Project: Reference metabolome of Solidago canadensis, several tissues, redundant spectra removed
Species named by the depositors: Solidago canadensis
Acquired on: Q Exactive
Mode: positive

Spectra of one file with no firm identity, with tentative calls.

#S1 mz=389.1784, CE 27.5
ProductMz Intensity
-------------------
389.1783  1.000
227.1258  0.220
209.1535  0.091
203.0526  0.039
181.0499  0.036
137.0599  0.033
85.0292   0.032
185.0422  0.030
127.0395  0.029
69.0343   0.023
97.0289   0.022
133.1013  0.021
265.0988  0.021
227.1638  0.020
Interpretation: Peaks explained: 227.1258 C10H20NaO4+, 209.1535 C13H21O2+, 203.0526 C6H12NaO6+. Tentative composition C16H30NaO9+. Confidence 0.63.

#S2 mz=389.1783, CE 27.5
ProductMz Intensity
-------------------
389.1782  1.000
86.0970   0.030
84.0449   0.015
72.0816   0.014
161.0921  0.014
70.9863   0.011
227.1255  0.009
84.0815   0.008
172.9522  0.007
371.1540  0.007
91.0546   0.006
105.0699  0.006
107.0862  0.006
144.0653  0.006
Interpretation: Precursor loses C6H10O5 to 227.1255. Fragments with one fitting formula: 161.0921 C6H13N2O3+, 144.0653 C6H10NO3+, 107.0862 C8H11+, 105.0699 C8H9+, 91.0546 C7H7+, 86.0970 C5H12N+, 84.0815 C5H10N+, 84.0449 C4H6NO+.

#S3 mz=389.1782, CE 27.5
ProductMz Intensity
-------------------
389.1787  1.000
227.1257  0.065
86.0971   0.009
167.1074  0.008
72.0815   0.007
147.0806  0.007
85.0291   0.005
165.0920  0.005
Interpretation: Precursor loses C6H10O5 to 227.1257. Fragments with one fitting formula: 167.1074 C10H15O2+, 165.0920 C10H13O2+, 86.0971 C5H12N+, 85.0291 C4H5O2+, 72.0815 C4H10N+.

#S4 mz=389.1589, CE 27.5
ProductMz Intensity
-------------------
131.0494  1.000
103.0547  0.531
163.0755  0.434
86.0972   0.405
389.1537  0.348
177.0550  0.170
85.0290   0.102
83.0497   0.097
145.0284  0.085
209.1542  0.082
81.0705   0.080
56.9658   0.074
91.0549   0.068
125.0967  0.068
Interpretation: Fragments with one fitting formula: 125.0967 C8H13O+, 103.0547 C8H7+, 91.0549 C7H7+, 86.0972 C5H12N+, 85.0290 C4H5O2+, 83.0497 C5H7O+, 81.0705 C6H9+.

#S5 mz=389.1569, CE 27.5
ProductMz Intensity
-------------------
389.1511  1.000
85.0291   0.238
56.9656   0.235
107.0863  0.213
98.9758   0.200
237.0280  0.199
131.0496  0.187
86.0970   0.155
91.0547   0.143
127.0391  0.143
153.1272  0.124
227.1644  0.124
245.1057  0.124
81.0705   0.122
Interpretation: Fragments with one fitting formula: 127.0391 C6H7O3+, 107.0863 C8H11+, 91.0547 C7H7+, 86.0970 C5H12N+, 85.0291 C4H5O2+, 81.0705 C6H9+.

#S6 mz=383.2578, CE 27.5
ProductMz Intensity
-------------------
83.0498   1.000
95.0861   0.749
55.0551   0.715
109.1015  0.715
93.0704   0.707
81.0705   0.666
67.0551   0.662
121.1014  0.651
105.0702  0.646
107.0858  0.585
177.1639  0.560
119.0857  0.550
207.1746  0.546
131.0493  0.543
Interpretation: Fragments with one fitting formula: 121.1014 C9H13+, 109.1015 C8H13+, 107.0858 C8H11+, 105.0702 C8H9+, 95.0861 C7H11+, 93.0704 C7H9+, 83.0498 C5H7O+, 81.0705 C6H9+.

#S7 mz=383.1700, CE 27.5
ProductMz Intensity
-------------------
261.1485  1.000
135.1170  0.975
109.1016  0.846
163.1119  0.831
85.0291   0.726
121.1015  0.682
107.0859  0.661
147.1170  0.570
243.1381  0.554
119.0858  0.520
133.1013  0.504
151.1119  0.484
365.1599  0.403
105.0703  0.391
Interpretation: Tentative composition C19H27O8+. This spectrum alone may not be enough to confirm it. Confidence 0.69.

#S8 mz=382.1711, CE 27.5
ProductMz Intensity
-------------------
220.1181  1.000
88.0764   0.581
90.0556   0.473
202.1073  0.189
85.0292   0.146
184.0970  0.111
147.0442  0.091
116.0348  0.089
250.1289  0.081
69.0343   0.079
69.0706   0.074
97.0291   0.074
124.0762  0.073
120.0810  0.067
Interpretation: Assigned ions: 220.1181 C9H18NO5+, 88.0764 C4H10NO+. [M+H]+ of C15H27NO10; a weak lead is CC(C)(COC1OC(CO)C(O)C(O)C1O)C(O)C(=O)NCCC(=O)O or something close to it. Confidence 0.52.
Possible structures for C15H27NO10 [M+H]+ (probability): CC(C)(COC1OC(CO)C(O)C(O)C1O)C(O)C(=O)NCCC(=O)O, p=14%; not listed, p=86%

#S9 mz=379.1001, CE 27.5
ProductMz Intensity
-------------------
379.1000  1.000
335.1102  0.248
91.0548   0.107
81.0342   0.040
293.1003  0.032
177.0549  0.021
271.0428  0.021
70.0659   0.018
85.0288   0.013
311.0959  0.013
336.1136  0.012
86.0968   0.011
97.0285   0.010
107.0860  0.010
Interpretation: Fragments: 335.1102 C15H20NaO7+, 293.1003 C13H18NaO6+, 271.0428 C9H12NaO8+, 177.0549 C10H9O3+, 91.0548 C7H7+, 81.0342 C5H5O+. [M+Na]+ of C16H20O9; a weak lead is O=C(O)CC(=O)OCC1OC(OCc2ccccc2)C(O)C(O)C1O or something close to it. Confidence 0.51.
Possible structures for C16H20O9 [M+Na]+ (probability): O=C(O)CC(=O)OCC1OC(OCc2ccccc2)C(O)C(O)C1O, p=51%; not listed, p=49%

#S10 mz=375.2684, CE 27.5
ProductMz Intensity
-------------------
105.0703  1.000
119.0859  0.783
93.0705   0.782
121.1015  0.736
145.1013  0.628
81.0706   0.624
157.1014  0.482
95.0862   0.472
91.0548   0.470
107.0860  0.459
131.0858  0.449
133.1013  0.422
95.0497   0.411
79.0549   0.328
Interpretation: Peaks explained: 145.1013 C11H13+, 121.1015 C9H13+, 119.0859 C9H11+, 105.0703 C8H9+, 93.0705 C7H9+, 81.0706 C6H9+. Tentative composition C27H35O+. Confidence 0.74.
Possible structures (probability): 3-hydroxy-10'-apo-alpha-carotenal, CC(C=CC=O)=CC=CC=C(C)C=CC=C(C)C=CC1C(C)=CC(O)CC1(C)C as [M+H-H2O]+, p=13%; CC(C=CC=O)=CC=CC=C(C)C=CC=C(C)C=CC1C(C)=CC=CC1(C)C as [M+H]+ (in silico), p=9%; not listed, p=78%

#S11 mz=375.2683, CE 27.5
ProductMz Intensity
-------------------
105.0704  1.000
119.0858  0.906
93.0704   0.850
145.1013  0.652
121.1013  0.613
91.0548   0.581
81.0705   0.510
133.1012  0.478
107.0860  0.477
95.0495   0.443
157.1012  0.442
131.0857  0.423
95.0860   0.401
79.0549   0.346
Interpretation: Fragments: 119.0858 C9H11+, 105.0704 C8H9+, 93.0704 C7H9+. Tentative composition C27H35O+. Confidence 0.74.
Possible structures (probability): 3-hydroxy-10'-apo-alpha-carotenal, CC(C=CC=O)=CC=CC=C(C)C=CC=C(C)C=CC1C(C)=CC(O)CC1(C)C as [M+H-H2O]+, p=13%; CC(C=CC=O)=CC=CC=C(C)C=CC=C(C)C=CC1C(C)=CC=CC1(C)C as [M+H]+ (in silico), p=9%; not listed, p=78%

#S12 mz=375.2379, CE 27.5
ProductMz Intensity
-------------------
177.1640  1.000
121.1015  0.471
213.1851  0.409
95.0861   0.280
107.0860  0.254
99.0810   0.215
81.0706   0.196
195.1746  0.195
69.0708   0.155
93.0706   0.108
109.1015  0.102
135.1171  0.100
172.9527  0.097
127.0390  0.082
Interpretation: Assigned ions: 213.1851 C13H25O2+, 177.1640 C13H21+, 121.1015 C9H13+, 107.0860 C8H11+, 99.0810 C6H11O+, 95.0861 C7H11+. [M+H]+ of C19H34O7; a weak lead is Tsangane L 3-glucoside, CC1=C(CCC(C)O)C(C)(C)CC(OC2OC(CO)C(O)C(O)C2O)C1 or something close to it. Likely class: Prenol lipids. Confidence 0.62.
Possible structures for C19H34O7 [M+H]+ (probability): Tsangane L 3-glucoside, CC1=C(CCC(C)O)C(C)(C)CC(OC2OC(CO)C(O)C(O)C2O)C1, p=32%; CC1=C(CCC(C)OC2OC(CO)C(O)C(O)C2O)C(C)(C)CC(O)C1, p=12%; not listed, p=56%

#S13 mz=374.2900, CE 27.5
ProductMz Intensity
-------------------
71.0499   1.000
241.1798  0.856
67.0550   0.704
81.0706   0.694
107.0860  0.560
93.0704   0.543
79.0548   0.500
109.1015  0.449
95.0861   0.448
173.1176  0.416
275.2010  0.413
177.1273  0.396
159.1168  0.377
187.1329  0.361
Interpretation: Ion C20H40NO5+, likely [M+NH4]+ of C20H36O5; structure open. Confidence 0.85.

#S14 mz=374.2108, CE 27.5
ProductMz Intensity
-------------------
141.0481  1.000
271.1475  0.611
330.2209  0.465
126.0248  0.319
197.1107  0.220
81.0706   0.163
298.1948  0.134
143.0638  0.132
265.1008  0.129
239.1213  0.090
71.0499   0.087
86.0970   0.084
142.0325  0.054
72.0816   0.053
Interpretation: Assigned ions: 330.2209 C16H32N3O2S+, 271.1475 C13H23N2O2S+, 197.1107 C10H17N2S+, 141.0481 C6H9N2S+. Tentative composition C17H32N3O4S+. Confidence 0.63.

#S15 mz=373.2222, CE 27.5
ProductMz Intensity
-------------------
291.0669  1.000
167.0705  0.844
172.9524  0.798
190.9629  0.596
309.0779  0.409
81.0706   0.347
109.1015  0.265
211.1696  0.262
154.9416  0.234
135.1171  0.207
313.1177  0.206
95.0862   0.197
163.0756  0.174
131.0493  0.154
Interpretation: Assigned ions: 167.0705 C9H11O3+, 109.1015 C8H13+, 81.0706 C6H9+. Ion C19H33O7+, likely [M+H]+ of C19H32O7; structure open.

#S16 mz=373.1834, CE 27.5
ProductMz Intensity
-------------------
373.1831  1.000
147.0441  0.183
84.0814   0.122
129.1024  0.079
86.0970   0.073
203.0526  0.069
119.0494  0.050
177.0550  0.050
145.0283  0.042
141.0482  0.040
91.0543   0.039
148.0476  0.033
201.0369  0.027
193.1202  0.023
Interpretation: Precursor loses C6H12O6 to 193.1202. Fragments with one fitting formula: 129.1024 C6H13N2O+, 91.0543 C7H7+, 86.0970 C5H12N+, 84.0814 C5H10N+.

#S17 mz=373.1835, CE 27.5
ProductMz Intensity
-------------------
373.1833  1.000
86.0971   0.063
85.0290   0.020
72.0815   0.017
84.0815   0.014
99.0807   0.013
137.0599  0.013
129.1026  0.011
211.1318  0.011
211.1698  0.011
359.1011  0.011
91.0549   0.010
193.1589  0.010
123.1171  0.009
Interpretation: Ranked ion formulas (unconfirmed): C14H25N6O6+ 0.13. Precursor loses C6H10O5 to 211.1318. Fragments with one fitting formula: 129.1026 C6H13N2O+, 123.1171 C9H15+, 99.0807 C6H11O+, 91.0549 C7H7+, 86.0971 C5H12N+, 85.0290 C4H5O2+, 84.0815 C5H10N+, 72.0815 C4H10N+.

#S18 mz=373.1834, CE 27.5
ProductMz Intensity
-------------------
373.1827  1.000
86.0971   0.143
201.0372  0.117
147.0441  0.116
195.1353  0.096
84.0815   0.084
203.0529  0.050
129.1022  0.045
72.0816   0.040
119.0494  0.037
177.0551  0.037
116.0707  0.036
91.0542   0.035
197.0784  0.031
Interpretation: Fragments with one fitting formula: 129.1022 C6H13N2O+, 116.0707 C5H10NO2+, 91.0542 C7H7+, 86.0971 C5H12N+, 84.0815 C5H10N+.

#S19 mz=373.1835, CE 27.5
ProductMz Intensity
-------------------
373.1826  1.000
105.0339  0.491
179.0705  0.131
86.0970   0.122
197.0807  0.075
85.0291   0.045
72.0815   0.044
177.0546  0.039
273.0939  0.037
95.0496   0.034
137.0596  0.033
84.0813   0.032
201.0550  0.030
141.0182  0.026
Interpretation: Fragments with one fitting formula: 95.0496 C6H7O+, 86.0970 C5H12N+, 85.0291 C4H5O2+, 84.0813 C5H10N+, 72.0815 C4H10N+.

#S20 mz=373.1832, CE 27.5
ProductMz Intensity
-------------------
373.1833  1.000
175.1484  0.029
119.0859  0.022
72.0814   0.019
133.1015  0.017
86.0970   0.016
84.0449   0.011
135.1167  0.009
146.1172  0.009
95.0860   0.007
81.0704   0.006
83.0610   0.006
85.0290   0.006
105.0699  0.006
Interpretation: Ranked ion formulas (unconfirmed): C14H25N6O6+ 0.33. Fragments with one fitting formula: 135.1167 C10H15+, 133.1015 C10H13+, 119.0859 C9H11+, 95.0860 C7H11+, 86.0970 C5H12N+, 84.0449 C4H6NO+, 81.0704 C6H9+, 72.0814 C4H10N+.

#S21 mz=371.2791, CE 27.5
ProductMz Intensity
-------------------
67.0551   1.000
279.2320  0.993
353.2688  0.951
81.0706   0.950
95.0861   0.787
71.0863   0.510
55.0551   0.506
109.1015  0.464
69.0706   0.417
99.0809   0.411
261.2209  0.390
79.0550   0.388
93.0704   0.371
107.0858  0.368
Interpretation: Assigned ions: 279.2320 C18H31O2+, 67.0551 C5H7+. Ion C21H39O5+, likely [M+H]+ of C21H38O5; structure open. Confidence 0.71.

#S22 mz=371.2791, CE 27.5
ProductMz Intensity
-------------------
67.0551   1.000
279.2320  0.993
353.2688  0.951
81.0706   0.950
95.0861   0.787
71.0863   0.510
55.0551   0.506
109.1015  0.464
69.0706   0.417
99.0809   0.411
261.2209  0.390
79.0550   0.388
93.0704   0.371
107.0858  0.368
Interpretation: Peaks explained: 353.2688 C21H37O4+, 279.2320 C18H31O2+, 67.0551 C5H7+. Ion C21H39O5+, likely [M+H]+ of C21H38O5; structure open. Confidence 0.71.

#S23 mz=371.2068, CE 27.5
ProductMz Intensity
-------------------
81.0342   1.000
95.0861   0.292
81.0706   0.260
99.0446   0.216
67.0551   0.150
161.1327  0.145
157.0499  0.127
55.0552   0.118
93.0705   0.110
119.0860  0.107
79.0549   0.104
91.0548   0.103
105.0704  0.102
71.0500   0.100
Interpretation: Main product ions: 95.0861 C7H11+, 81.0706 C6H9+, 81.0342 C5H5O+. Tentative composition C19H31O7+. Confidence 0.63.

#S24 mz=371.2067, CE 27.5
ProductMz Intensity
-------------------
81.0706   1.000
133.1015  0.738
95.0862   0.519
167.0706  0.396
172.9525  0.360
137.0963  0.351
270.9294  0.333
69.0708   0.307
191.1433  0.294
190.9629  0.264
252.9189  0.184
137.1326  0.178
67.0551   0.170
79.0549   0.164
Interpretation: Peaks explained: 133.1015 C10H13+, 81.0706 C6H9+. Tentative composition C19H31O7+. Confidence 0.78.

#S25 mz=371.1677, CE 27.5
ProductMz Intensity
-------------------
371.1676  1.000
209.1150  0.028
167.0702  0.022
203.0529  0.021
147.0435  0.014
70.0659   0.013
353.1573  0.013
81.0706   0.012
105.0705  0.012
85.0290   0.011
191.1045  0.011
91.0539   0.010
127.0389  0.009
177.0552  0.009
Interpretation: Precursor loses H2O to 353.1573, C6H10O5 to 209.1150, C6H12O6 to 191.1045. Fragments with one fitting formula: 127.0389 C6H7O3+, 105.0705 C8H9+, 91.0539 C7H7+, 85.0290 C4H5O2+, 81.0706 C6H9+, 70.0659 C4H8N+.

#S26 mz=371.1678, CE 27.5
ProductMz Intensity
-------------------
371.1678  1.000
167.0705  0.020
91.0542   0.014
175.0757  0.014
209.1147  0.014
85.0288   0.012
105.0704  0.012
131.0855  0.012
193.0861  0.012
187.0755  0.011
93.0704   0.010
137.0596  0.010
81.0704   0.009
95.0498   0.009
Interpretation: Precursor loses C6H10O5 to 209.1147. Fragments with one fitting formula: 131.0855 C10H11+, 105.0704 C8H9+, 95.0498 C6H7O+, 93.0704 C7H9+, 91.0542 C7H7+, 85.0288 C4H5O2+, 81.0704 C6H9+.

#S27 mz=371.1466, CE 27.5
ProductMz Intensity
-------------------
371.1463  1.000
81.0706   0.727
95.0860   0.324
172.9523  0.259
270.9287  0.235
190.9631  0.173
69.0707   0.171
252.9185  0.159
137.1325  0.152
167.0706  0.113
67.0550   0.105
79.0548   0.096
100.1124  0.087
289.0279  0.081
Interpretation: Fragment formulas: 137.1325 C10H17+, 95.0860 C7H11+, 81.0706 C6H9+, 69.0707 C5H9+. Tentative composition C19H24NaO6+. Confidence 0.88.

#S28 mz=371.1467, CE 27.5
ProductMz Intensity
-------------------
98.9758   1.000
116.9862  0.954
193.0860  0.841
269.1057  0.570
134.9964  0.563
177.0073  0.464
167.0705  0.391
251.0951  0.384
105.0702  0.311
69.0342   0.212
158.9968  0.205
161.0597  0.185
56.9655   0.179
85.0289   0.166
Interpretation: Fragments with one fitting formula: 105.0702 C8H9+, 85.0289 C4H5O2+, 69.0342 C4H5O+.

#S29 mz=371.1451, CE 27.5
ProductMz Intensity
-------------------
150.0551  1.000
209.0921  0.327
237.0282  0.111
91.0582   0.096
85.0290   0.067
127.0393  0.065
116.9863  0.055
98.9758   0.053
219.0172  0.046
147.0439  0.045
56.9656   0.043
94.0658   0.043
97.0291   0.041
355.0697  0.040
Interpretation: Precursor loses C6H10O5 to 209.0921. Fragments with one fitting formula: 127.0393 C6H7O3+, 85.0290 C4H5O2+.
